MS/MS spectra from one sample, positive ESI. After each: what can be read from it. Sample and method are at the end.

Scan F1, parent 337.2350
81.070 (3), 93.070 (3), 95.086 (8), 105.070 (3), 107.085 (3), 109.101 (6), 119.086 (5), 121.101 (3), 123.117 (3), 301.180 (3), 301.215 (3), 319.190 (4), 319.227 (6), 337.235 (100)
Small ions: 123.117 C9H15+, 121.101 C9H13+, 119.086 C9H11+, 109.101 C8H13+, 107.085 C8H11+, 105.070 C8H9+, 95.086 C7H11+, 93.070 C7H9+, 81.070 C6H9+. Observed at 9.8 min.

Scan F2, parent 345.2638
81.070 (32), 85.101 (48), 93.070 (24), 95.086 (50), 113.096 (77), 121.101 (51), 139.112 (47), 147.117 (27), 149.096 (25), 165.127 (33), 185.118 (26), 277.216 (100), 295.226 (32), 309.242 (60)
Small ions: 139.112 C9H15O+, 121.101 C9H13+, 113.096 C7H13O+, 95.086 C7H11+, 93.070 C7H9+, 85.101 C6H13+, 81.070 C6H9+. Observed at 10.1 min.

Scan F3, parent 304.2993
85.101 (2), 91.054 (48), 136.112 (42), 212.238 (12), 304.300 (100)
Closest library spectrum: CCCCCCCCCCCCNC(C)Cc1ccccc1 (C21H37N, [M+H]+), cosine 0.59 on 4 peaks; too weak to name it. Small ions: 136.112 C9H14N+, 91.054 C7H7+. Possible markers: 91.054 (benzyl or tropylium). Observed at 9.8 min.

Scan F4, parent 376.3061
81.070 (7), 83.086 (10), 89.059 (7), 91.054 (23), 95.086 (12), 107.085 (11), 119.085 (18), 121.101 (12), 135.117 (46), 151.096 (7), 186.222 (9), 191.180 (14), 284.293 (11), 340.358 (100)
Small ions: 135.117 C10H15+, 121.101 C9H13+, 119.085 C9H11+, 107.085 C8H11+, 95.086 C7H11+, 91.054 C7H7+, 89.059 C4H9O2+, 83.086 C6H11+, 81.070 C6H9+. Possible markers: 91.054 (benzyl or tropylium). Observed at 9.7 min.

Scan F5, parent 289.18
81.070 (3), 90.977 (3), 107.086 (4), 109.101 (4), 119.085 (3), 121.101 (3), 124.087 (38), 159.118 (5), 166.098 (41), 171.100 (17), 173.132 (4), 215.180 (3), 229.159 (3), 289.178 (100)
Small ions: 173.132 C13H17+, 159.118 C12H15+, 124.087 C6H10N3+, 121.101 C9H13+, 119.085 C9H11+, 109.101 C8H13+, 107.086 C8H11+, 81.070 C6H9+. Observed at 10.2 min.

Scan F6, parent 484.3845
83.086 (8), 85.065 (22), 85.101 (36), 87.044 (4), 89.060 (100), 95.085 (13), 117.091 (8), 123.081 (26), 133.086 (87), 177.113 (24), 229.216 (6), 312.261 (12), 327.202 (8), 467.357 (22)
Small ions: 133.086 C6H13O3+, 123.081 C8H11O+, 117.091 C6H13O2+, 95.085 C7H11+, 89.060 C4H9O2+, 85.101 C6H13+, 85.065 C5H9O+, 83.086 C6H11+. Possible markers: 133.086 (polyethylene glycol unit), 89.060 (polyethylene glycol unit). Observed at 10.1 min.

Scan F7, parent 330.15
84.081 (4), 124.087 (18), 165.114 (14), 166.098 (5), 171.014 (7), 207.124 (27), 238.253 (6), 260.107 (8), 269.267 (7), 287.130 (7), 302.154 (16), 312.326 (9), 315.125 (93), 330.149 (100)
Small ions: 166.098 C8H12N3O+, 165.114 C8H13N4+, 124.087 C6H10N3+. Observed at 10.3 min.

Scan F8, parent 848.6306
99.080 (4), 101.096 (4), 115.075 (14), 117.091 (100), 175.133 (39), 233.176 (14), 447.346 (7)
Small ions: 117.091 C6H13O2+, 115.075 C6H11O2+. Observed at 10.3 min.

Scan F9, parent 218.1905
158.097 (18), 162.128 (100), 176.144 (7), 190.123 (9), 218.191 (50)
Small ions: 162.128 C11H16N+. Observed at 10.4 min.

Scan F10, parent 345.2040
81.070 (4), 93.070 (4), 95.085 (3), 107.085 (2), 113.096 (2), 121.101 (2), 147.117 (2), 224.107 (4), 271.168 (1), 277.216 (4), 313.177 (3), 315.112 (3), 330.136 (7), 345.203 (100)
Small ions: 147.117 C11H15+, 121.101 C9H13+, 113.096 C7H13O+, 107.085 C8H11+, 95.085 C7H11+, 93.070 C7H9+, 81.070 C6H9+. Observed at 10.1 min.

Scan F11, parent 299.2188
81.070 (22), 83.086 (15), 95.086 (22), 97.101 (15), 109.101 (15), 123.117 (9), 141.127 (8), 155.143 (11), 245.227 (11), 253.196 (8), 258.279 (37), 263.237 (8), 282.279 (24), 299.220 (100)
Small ions: 97.101 C7H13+, 95.086 C7H11+, 83.086 C6H11+, 81.070 C6H9+. Observed at 10.0 min.

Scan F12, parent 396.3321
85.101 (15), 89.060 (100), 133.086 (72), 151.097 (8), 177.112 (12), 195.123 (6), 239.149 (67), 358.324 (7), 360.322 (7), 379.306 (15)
Small ions: 151.097 C6H15O4+, 133.086 C6H13O3+, 89.060 C4H9O2+, 85.101 C6H13+. Possible markers: 133.086 (polyethylene glycol unit), 89.060 (polyethylene glycol unit). Observed at 10.3 min.

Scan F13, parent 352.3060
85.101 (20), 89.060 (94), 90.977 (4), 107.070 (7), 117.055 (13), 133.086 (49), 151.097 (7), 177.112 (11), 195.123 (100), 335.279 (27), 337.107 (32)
Small ions: 151.097 C6H15O4+, 133.086 C6H13O3+, 117.055 C5H9O3+, 107.070 C4H11O3+, 89.060 C4H9O2+, 85.101 C6H13+. Possible markers: 133.086 (polyethylene glycol unit), 89.060 (polyethylene glycol unit). Observed at 10.3 min.

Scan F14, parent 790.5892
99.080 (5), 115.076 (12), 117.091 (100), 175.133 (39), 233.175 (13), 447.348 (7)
Small ions: 117.091 C6H13O2+, 115.076 C6H11O2+. Observed at 10.1 min.

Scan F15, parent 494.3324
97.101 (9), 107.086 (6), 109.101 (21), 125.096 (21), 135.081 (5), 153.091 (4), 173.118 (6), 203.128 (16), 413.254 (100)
Small ions: 173.118 C9H17O3+, 125.096 C8H13O+, 109.101 C8H13+, 107.086 C8H11+, 97.101 C7H13+. Observed at 10.2 min.

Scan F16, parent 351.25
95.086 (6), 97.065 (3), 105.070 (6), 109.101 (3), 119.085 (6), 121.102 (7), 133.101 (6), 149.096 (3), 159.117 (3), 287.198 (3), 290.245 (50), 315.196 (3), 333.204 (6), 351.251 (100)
Small ions: 149.096 C10H13O+, 133.101 C10H13+, 121.102 C9H13+, 119.085 C9H11+, 109.101 C8H13+, 105.070 C8H9+, 97.065 C6H9O+, 95.086 C7H11+. Observed at 9.8 min.

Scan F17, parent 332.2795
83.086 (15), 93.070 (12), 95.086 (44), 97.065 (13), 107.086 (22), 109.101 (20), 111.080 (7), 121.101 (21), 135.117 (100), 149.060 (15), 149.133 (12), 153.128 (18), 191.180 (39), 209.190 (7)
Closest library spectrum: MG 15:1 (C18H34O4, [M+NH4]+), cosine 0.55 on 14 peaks; too weak to name it. Small ions: 121.101 C9H13+, 111.080 C7H11O+, 109.101 C8H13+, 107.086 C8H11+, 97.065 C6H9O+, 95.086 C7H11+, 93.070 C7H9+, 83.086 C6H11+. Observed at 9.7 min.

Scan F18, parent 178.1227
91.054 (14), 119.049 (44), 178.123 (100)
Small ions: 91.054 C7H7+. Possible markers: 91.054 (benzyl or tropylium). Observed at 9.7 min.

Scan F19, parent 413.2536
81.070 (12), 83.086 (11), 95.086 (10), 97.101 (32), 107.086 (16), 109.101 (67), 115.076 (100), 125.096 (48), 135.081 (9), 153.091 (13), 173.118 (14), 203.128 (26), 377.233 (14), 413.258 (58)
Small ions: 135.081 C9H11O+, 125.096 C8H13O+, 115.076 C6H11O2+, 109.101 C8H13+, 107.086 C8H11+, 97.101 C7H13+, 95.086 C7H11+, 83.086 C6H11+, 81.070 C6H9+. Observed at 10.2 min.

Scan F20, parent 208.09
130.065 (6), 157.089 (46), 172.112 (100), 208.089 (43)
Small ions: 172.112 C12H14N+, 130.065 C9H8N+. Observed at 9.8 min.

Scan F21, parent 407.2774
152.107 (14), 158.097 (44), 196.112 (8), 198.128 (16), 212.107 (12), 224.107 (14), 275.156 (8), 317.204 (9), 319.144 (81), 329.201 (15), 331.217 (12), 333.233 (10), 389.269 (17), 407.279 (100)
Small ions: 158.097 C11H12N+, 152.107 C9H14NO+. Observed at 9.9 min.

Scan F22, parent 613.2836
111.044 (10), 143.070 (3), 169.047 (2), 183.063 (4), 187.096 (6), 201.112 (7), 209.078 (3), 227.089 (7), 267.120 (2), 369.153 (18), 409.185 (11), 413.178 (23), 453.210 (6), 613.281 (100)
Small ions: 143.070 C7H11O3+, 111.044 C6H7O2+. Observed at 9.7 min.

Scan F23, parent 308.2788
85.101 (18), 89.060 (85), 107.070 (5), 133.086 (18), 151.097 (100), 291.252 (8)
Small ions: 151.097 C6H15O4+, 89.060 C4H9O2+, 85.101 C6H13+. Possible markers: 89.060 (polyethylene glycol unit). Observed at 10.3 min.

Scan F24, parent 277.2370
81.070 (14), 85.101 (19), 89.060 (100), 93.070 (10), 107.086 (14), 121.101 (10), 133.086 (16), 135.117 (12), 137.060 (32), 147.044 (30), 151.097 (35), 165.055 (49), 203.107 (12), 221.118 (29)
Small ions: 151.097 C6H15O4+, 133.086 C6H13O3+, 89.060 C4H9O2+, 85.101 C6H13+. Possible markers: 133.086 (polyethylene glycol unit), 89.060 (polyethylene glycol unit). Observed at 10.0 min.

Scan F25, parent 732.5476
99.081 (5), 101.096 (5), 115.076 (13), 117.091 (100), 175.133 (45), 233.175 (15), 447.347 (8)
Small ions: 117.091 C6H13O2+, 115.076 C6H11O2+. Observed at 9.8 min.

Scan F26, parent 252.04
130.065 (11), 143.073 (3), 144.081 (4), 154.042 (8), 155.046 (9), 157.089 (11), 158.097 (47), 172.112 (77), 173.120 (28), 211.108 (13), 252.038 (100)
Small ions: 155.046 C6H7N2O3+. Observed at 10.0 min.

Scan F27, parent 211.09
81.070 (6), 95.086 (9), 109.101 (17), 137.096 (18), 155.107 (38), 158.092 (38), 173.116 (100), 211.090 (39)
Small ions: 137.096 C9H13O+, 109.101 C8H13+, 95.086 C7H11+, 81.070 C6H9+. Observed at 9.9 min.

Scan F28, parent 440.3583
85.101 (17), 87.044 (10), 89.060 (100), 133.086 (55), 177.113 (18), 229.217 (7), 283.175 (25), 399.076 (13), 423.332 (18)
Small ions: 133.086 C6H13O3+, 89.060 C4H9O2+, 87.044 C4H7O2+, 85.101 C6H13+. Possible markers: 133.086 (polyethylene glycol unit), 89.060 (polyethylene glycol unit). Observed at 10.3 min.

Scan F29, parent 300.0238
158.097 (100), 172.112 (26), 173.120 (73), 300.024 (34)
Unknown. Observed at 10.2 min.

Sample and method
Source given for the study: environmental samples
Acquired on: Q Exactive
Study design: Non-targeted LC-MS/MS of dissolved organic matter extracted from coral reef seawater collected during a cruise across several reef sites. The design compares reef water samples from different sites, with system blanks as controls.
This injection: extract: PPL solid phase extraction; setting: coral reef; material: coral reef seawater dissolved organic matter
Dataset: Coral Reef DOM - HRAMP
